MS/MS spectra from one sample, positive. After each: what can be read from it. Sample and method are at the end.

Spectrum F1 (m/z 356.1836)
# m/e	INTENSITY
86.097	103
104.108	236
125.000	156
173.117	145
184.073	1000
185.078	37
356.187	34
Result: Probably LPC 6:0, C14H30NO7P, as [M+H]+. It comes off at 202 s.
Fragment ions: 356.187 = C14H31NO7P+ (precursor); 184.073 = C5H15NO4P+; 173.117 = C9H17O3+; 125.000 = C2H6O4P+; 104.108 = C5H14NO+; 86.097 = C5H12N+

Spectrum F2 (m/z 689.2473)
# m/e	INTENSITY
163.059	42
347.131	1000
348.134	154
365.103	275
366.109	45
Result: Candidate ion formulas, none certain: C38H38N2NaO9+, score 0.23; C31H45O15S+, score 0.08. It comes off at 62 s.

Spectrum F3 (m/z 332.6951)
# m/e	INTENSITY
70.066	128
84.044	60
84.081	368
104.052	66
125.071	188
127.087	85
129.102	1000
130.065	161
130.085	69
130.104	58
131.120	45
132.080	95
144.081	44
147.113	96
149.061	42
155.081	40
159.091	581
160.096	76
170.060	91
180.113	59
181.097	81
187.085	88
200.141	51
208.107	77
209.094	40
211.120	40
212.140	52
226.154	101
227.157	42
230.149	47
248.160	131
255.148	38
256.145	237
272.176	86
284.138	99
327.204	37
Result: Small ions: 130.065 C9H8N+, 127.087 C6H11N2O+, 84.081 C5H10N+, 84.044 C4H6NO+. It comes off at 197 s.

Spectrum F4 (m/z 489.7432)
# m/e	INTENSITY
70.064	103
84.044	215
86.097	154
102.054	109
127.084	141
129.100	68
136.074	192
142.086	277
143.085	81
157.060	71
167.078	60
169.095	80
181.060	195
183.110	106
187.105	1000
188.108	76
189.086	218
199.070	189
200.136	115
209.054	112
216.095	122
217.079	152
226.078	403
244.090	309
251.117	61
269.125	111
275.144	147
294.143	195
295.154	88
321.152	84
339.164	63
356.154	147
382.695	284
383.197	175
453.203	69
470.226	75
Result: Small ions: 157.060 C6H9N2O3+, 143.085 C11H11+, 102.054 C4H8NO2+, 86.097 C5H12N+, 84.044 C4H6NO+, 70.064 C4H8N+. It comes off at 215 s.

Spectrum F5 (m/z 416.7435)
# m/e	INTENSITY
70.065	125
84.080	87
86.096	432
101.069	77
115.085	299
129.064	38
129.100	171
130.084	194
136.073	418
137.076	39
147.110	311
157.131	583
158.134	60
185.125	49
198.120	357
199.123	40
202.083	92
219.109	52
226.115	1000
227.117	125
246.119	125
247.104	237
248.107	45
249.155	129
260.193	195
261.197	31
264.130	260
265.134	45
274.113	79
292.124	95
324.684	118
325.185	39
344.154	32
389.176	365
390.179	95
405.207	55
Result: Small ions: 86.096 C5H12N+, 84.080 C5H10N+, 70.065 C4H8N+. It comes off at 212 s.

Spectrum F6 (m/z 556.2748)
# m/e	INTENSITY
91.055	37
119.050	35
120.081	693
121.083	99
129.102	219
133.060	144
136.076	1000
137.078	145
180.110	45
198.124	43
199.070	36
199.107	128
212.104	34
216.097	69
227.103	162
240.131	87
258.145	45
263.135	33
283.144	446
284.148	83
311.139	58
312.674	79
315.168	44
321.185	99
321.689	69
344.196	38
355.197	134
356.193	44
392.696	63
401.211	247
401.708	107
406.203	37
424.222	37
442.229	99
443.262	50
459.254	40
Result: Likely formula C28H37N5O7 ([M+H]+, ion C28H38N5O7+). It comes off at 182 s.
Fragment ions: 442.229 = C19H32N5O7+; 356.193 = C15H26N5O5+; 355.197 = C16H27N4O5+; 321.185 = C22H25O2+; 311.139 = C18H19N2O3+; 283.144 = C17H19N2O2+; 258.145 = C11H20N3O4+; 240.131 = C6H18N5O5+; 227.103 = C10H15N2O4+; 216.097 = C8H14N3O4+; 199.107 = C9H15N2O3+; 198.124 = C9H16N3O2+; 136.076 = C8H10NO+; 133.060 = C4H9N2O3+; 129.102 = C6H13N2O+; 120.081 = C8H10N+

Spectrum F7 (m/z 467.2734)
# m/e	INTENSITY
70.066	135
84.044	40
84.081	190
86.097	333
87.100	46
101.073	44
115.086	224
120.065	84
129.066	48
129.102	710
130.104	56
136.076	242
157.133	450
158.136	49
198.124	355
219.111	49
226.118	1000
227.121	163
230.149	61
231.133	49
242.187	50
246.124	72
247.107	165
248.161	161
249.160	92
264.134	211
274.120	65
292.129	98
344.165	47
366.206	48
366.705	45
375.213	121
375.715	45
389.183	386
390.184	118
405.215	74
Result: Small ions: 120.065 C4H10NO3+, 115.086 C5H11N2O+, 86.097 C5H12N+, 84.081 C5H10N+, 70.066 C4H8N+. It comes off at 218 s.

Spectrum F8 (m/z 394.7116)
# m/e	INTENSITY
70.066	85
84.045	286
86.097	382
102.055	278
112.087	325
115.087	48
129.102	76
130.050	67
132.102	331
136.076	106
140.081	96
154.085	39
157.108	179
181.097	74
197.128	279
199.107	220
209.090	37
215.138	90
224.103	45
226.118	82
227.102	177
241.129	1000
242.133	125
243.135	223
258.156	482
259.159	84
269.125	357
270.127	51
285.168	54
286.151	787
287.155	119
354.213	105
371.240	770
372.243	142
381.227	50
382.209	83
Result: Small ions: 157.108 C6H13N4O+, 140.081 C6H10N3O+, 130.050 C5H8NO3+, 102.055 C4H8NO2+, 86.097 C5H12N+, 84.045 C4H6NO+, 70.066 C4H8N+. It comes off at 200 s.

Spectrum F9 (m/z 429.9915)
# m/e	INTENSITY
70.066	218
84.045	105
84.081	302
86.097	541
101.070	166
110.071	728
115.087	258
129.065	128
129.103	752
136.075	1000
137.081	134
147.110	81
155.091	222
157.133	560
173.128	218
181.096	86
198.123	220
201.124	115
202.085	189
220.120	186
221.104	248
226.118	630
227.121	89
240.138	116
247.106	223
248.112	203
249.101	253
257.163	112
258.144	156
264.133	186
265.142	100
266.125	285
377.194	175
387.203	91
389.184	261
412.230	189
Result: Small ions: 129.103 C6H13N2O+, 115.087 C5H11N2O+, 101.070 C4H9N2O+, 86.097 C5H12N+, 84.081 C5H10N+, 84.045 C4H6NO+. It comes off at 220 s.

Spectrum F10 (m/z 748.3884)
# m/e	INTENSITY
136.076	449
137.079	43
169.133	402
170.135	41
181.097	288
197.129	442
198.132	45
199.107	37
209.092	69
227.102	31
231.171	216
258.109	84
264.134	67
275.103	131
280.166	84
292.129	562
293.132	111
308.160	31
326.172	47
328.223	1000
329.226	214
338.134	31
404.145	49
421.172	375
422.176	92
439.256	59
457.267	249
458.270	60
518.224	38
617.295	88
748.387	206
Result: [M+H]+ of C35H53N7O11; a weak lead is CC(C)CC(NC(=O)C(NC(=O)C1CCCN1C(=O)C(CCC(=O)O)NC(=O)C(CCC(N)=O)NC(=O)C(N)Cc1ccc(O)cc1)C(C)C)C(=O)O or something close to it. Class: Carboxylic acids and derivatives. It comes off at 225 s.
Fragment ions: 748.387 = C35H54N7O11+ (precursor); 280.166 = C14H22N3O3+; 264.134 = C13H18N3O3+; 231.171 = C11H23N2O3+; 209.092 = C10H13N2O3+; 197.129 = C10H17N2O2+; 181.097 = C9H13N2O2+; 169.133 = C9H17N2O+; 136.076 = C8H10NO+
Possible structures for C35H53N7O11 [M+H]+ (probability): CC(C)CC(NC(=O)C(NC(=O)C1CCCN1C(=O)C(CCC(=O)O)NC(=O)C(CCC(N)=O)NC(=O)C(N)Cc1ccc(O)cc1)C(C)C)C(=O)O 0.52; other 0.48

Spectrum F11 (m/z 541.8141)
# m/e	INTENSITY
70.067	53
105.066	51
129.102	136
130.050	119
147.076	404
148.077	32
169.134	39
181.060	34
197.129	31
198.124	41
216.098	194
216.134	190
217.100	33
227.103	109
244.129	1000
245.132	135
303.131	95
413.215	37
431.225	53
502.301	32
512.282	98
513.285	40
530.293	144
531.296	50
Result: Small ions: 147.076 C5H11N2O3+, 130.050 C5H8NO3+. It comes off at 207 s.

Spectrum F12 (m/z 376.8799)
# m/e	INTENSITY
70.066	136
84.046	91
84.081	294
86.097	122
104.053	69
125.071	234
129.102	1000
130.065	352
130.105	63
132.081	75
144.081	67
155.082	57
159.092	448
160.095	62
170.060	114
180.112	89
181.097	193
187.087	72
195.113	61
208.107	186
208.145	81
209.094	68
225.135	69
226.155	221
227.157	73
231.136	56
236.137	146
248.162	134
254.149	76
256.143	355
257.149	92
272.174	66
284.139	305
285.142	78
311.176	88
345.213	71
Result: Small ions: 159.092 C10H11N2+, 144.081 C10H10N+, 132.081 C9H10N+, 130.065 C9H8N+, 86.097 C5H12N+, 84.081 C5H10N+. It comes off at 207 s.

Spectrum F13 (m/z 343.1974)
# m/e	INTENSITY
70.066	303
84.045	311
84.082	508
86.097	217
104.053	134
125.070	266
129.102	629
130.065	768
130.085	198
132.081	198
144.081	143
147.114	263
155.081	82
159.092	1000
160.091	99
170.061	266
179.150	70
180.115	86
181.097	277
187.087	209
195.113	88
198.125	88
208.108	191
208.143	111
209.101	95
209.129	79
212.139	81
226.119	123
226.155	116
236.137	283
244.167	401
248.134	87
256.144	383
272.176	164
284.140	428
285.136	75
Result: Small ions: 144.081 C10H10N+, 132.081 C9H10N+, 130.065 C9H8N+, 86.097 C5H12N+, 84.082 C5H10N+, 84.045 C4H6NO+, 70.066 C4H8N+. Candidate ion formulas, none certain: C15H27N4O5+, score 0.10. It comes off at 205 s.

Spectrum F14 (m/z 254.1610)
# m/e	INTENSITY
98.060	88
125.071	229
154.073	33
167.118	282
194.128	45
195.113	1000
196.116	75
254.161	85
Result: [M+H]+ of C11H19N5O2; a weak lead is Verpacamide A, NC(N)=NCCCC1NC(=O)C2CCCN2C1=O or something close to it. It comes off at 24 s.
Fragment ions: 254.161 = C11H20N5O2+ (precursor); 195.113 = C10H15N2O2+ (CH5N3 lost); 194.128 = C10H16N3O+ (CH4N2O lost); 167.118 = C9H15N2O+ (C2H5N3O lost); 125.071 = C6H9N2O+; 98.060 = C5H8NO+
Possible structures for C11H19N5O2 [M+H]+ (probability): Verpacamide A, NC(N)=NCCCC1NC(=O)C2CCCN2C1=O 0.68; other 0.32

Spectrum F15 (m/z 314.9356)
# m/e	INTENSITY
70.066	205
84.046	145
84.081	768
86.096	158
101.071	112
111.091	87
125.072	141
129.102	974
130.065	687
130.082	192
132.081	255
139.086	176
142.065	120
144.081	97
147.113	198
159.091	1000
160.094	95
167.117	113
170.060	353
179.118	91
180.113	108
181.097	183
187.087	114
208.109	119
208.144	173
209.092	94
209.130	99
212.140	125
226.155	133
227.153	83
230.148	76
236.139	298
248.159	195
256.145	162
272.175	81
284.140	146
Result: Small ions: 111.091 C6H11N2+, 101.071 C4H9N2O+, 86.096 C5H12N+, 84.081 C5H10N+, 70.066 C4H8N+. It comes off at 194 s.

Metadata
Source given for the study: food metagenome
MS platform: maXis
Study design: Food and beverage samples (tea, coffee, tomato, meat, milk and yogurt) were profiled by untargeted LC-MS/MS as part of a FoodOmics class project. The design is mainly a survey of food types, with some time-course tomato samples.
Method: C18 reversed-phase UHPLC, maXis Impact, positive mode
Extract: ethanol
Material: yogurt
Title: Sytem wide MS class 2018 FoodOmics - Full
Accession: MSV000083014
